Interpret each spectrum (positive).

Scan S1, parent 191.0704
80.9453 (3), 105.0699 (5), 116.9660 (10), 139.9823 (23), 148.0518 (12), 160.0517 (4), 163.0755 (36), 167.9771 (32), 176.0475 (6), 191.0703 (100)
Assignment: 3,4-Dimethoxycinnamic acid, COc1ccc(C=CC(=O)O)cc1OC; C11H12O4, [M+H-H2O]+. No standard was run. Eluted at 6.3 min.

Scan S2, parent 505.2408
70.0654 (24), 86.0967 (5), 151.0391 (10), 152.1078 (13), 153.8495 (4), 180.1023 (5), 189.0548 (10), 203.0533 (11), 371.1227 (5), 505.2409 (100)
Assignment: Low-mass fragments fit 86.0967 C5H12N+, 70.0654 C4H8N+. Commonly read as 86.0967 (leucine or isoleucine immonium), 70.0654 (proline immonium), though other structures fit. No confident formula. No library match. Eluted at 5.1 min.

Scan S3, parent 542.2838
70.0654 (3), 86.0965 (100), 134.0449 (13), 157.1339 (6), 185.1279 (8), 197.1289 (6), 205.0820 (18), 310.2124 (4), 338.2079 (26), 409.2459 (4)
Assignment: Low-mass fragments fit 157.1339 C8H17N2O+, 86.0965 C5H12N+. Commonly read as 86.0965 (leucine or isoleucine immonium), though other structures fit. Tentative formulas, best first: C27H41N3NaO7+ (score 0.45, explains 89%). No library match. Eluted at 5.4 min.

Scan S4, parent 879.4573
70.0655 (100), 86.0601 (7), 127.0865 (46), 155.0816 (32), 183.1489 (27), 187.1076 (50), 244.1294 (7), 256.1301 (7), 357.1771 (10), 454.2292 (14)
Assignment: Tentative composition C39H63N10O13+. Estimated probability 0.66. Eluted at 3.8 min.
Peak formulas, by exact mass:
  244.1294: C10H18N3O4+
  187.1076: C8H15N2O3+
  183.1489: C10H19N2O+
  155.0816: C7H11N2O2+
  127.0865: C6H11N2O+
  86.0601: C4H8NO+
  70.0655: C4H8N+

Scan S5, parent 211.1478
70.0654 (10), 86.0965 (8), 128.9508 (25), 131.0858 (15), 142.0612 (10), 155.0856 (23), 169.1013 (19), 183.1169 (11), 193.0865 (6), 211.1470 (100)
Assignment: Losses from the precursor: C2H4 to 183.1169, C3H6 to 169.1013, C4H8 to 155.0856. Low-mass fragments fit 169.1013 C13H13+, 155.0856 C12H11+, 131.0858 C10H11+. No confident formula. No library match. Eluted at 5.2 min.

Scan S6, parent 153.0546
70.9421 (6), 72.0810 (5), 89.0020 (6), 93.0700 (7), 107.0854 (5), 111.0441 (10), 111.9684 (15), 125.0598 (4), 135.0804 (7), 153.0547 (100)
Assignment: Tentative composition C8H9O3+. Eluted at 3.3 min.

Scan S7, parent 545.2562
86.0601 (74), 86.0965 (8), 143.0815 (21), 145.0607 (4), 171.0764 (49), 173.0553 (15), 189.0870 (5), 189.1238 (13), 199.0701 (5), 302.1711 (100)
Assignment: Low-mass fragments fit 173.0553 C6H9N2O4+, 171.0764 C7H11N2O3+, 143.0815 C6H11N2O2+, 86.0965 C5H12N+, 86.0601 C4H8NO+. No confident formula. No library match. Eluted at 2.9 min.

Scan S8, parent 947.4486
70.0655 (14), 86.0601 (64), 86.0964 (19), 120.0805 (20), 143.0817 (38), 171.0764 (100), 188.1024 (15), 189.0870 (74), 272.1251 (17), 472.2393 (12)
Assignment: [M+H]+ of C42H62N10O15; a weak lead is CC(C)CC(NC(=O)CNC(=O)C1CC(O)CN1C(=O)C(NC(=O)CNC(=O)C1CC(O)CN1C(=O)C(Cc1ccccc1)NC(=O)CN)C(C)O)C(=O)N1CC(O)CC1C(=O)NCC(=O)O or something close to it. Estimated probability 0.53. Eluted at 4.3 min.
Peak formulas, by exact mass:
  189.0870: C7H13N2O4+
  188.1024: C7H14N3O3+
  171.0764: C7H11N2O3+
  143.0817: C6H11N2O2+
  120.0805: C8H10N+
  86.0964: C5H12N+
  86.0601: C4H8NO+
  70.0655: C4H8N+
Structure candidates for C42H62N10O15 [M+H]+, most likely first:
  CC(C)CC(NC(=O)CNC(=O)C1CC(O)CN1C(=O)C(NC(=O)CNC(=O)C1CC(O)CN1C(=O)C(Cc1ccccc1)NC(=O)CN)C(C)O)C(=O)N1CC(O)CC1C(=O)NCC(=O)O, p=53%
  other, p=47%

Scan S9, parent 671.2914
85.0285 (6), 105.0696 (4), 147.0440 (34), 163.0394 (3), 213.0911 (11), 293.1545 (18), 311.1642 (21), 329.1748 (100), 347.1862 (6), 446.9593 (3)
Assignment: C32H47O15+; most likely C32H46O15 as [M+H]+. No structure assigned. Estimated probability 0.89. Eluted at 5.2 min.
Peak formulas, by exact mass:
  347.1862: C20H27O5+
  329.1748: C20H25O4+
  311.1642: C20H23O3+
  293.1545: C20H21O2+
  213.0911: C14H13O2+
  147.0440: C9H7O2+
  105.0696: C8H9+
  85.0285: C4H5O2+

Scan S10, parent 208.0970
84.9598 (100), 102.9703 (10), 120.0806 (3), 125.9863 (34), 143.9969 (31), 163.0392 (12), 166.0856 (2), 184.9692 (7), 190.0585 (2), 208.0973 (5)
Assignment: Reads as calcium adduct ion (CaC5H18N3O3+). Estimated probability 0.67. Eluted at 5.9 min.

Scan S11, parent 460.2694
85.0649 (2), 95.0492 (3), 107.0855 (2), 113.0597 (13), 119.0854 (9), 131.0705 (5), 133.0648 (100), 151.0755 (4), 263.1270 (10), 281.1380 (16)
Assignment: Tentative composition C26H38NO6+. Estimated probability 0.84. Eluted at 10.7 min.
Peak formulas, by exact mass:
  281.1380: C15H21O5+
  263.1270: C15H19O4+
  133.0648: C9H9O+
  131.0705: C6H11O3+
  119.0854: C9H11+
  113.0597: C6H9O2+

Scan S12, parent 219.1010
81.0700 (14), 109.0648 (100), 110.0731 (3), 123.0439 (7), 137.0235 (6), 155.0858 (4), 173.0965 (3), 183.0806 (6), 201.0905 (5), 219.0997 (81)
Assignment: Tentative formulas, best first: C13H15O3+ (score 0.89, explains 84%). If C13H15O3+: fragment formulas: 201.0905 C13H13O2+, 183.0806 C13H11O+, 137.0235 C7H5O3+, 123.0439 C7H7O2+, 109.0648 C7H9O+, 81.0700 C6H9+. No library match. Eluted at 5.6 min.

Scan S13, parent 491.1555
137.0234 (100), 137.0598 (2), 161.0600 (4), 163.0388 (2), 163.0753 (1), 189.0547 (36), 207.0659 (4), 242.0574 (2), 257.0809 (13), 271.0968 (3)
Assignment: Tentative composition C24H27O11+. Estimated probability 0.75. Eluted at 4.6 min.
Peak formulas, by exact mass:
  257.0809: C15H13O4+
  207.0659: C11H11O4+
  189.0547: C11H9O3+
  137.0234: C7H5O3+

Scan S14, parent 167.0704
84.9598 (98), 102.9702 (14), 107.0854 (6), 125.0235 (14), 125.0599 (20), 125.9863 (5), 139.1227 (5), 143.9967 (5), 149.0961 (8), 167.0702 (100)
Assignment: C9H11O3+; most likely C9H10O3 as [M+H]+. No structure assigned. Eluted at 5.1 min.

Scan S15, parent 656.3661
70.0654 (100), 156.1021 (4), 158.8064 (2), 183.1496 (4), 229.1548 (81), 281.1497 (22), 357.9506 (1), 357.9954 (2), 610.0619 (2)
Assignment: Tentative composition C34H50N5O8+. Estimated probability 0.61. Eluted at 9.3 min.
Peak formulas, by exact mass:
  281.1497: C14H21N2O4+
  229.1548: C11H21N2O3+
  70.0654: C4H8N+

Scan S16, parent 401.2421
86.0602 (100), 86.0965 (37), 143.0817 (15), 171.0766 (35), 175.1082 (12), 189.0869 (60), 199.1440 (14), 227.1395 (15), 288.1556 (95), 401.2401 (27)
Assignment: Low-mass fragments fit 171.0766 C7H11N2O3+, 143.0817 C6H11N2O2+, 86.0965 C5H12N+, 86.0602 C4H8NO+. Commonly read as 86.0965 (leucine or isoleucine immonium), though other structures fit. No confident formula. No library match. Eluted at 3.1 min.

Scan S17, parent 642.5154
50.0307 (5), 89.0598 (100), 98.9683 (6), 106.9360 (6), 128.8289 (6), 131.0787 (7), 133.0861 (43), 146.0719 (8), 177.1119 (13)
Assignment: C33H72NO10+; most likely C33H68O10 as [M+NH4]+. No structure assigned. Estimated probability 0.84. Eluted at 11.6 min.
Peak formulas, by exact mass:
  177.1119: C8H17O4+
  133.0861: C6H13O3+
  89.0598: C4H9O2+
Structure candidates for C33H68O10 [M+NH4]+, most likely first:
  CCCCCCCCCCCCCCCOCCOCCOCCOCCOCCOCCOCCOCCOCCO, p=46%
  CCCCCCCCCCCCCC(C)OCCOCCOCCOCCOCCOCCOCCOCCOCCO (in silico), p=3%
  other, p=51%

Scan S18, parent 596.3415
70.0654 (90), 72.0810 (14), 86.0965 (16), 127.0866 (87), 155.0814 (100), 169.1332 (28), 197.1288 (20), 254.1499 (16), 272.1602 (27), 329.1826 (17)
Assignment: C27H46N7O8+; most likely C27H45N7O8 as [M+H]+. No structure assigned. Likely class: Polypeptides. Estimated probability 0.90. Eluted at 3.8 min.
Peak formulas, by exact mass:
  329.1826: C14H25N4O5+
  272.1602: C12H22N3O4+
  254.1499: C12H20N3O3+
  197.1288: C10H17N2O2+
  169.1332: C9H17N2O+
  155.0814: C7H11N2O2+
  127.0866: C6H11N2O+
  86.0965: C5H12N+
  72.0810: C4H10N+
  70.0654: C4H8N+
Structure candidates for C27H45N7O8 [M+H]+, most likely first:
  CC(C)CC(NC(=O)C1CCCN1C(=O)CN)C(=O)NCC(=O)N1CCCC1C(=O)NC(C(=O)NCC(=O)O)C(C)C (in silico), p=10%
  other, p=90%

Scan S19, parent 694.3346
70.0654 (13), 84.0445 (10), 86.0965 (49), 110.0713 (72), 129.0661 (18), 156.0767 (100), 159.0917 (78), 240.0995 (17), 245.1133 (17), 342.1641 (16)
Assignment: Low-mass fragments fit 159.0917 C10H11N2+, 156.0767 C6H10N3O2+, 129.0661 C5H9N2O2+, 110.0713 C5H8N3+, 86.0965 C5H12N+, 84.0445 C4H6NO+, 70.0654 C4H8N+. Commonly read as 159.0917 (tryptophan immonium), 110.0713 (histidine immonium), 86.0965 (leucine or isoleucine immonium), though other structures fit. No confident formula. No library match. Eluted at 4.8 min.

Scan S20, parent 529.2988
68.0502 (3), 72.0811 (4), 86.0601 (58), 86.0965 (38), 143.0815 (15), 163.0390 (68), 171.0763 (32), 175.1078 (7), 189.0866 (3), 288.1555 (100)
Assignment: Tentative composition C23H41N6O8+. Estimated probability 0.73. Eluted at 3.9 min.
Peak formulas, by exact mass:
  288.1555: C12H22N3O5+
  175.1078: C7H15N2O3+
  171.0763: C7H11N2O3+
  163.0390: C9H7O3+
  143.0815: C6H11N2O2+
  86.0965: C5H12N+
  86.0601: C4H8NO+

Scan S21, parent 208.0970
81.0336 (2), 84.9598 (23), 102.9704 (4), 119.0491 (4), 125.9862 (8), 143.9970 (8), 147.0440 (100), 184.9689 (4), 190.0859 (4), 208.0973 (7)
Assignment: Tentative composition C11H14NO3+. Estimated probability 0.64. Eluted at 3.6 min.
Peak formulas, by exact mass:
  208.0973: C11H14NO3+ (precursor)
  147.0440: C9H7O2+ (C2H7NO lost)

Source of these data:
Sample origin: Paenibacillus alvei
MS platform: Q Exactive
Sample metadata: material: spent coffee grounds; time: 0 days; method: C18 positive mode Q Exactive; extract: methanol-water 4:1; treatment: inoculated with Paenibacillus
Dataset: Paenibacillus in spent coffee grounds
Repository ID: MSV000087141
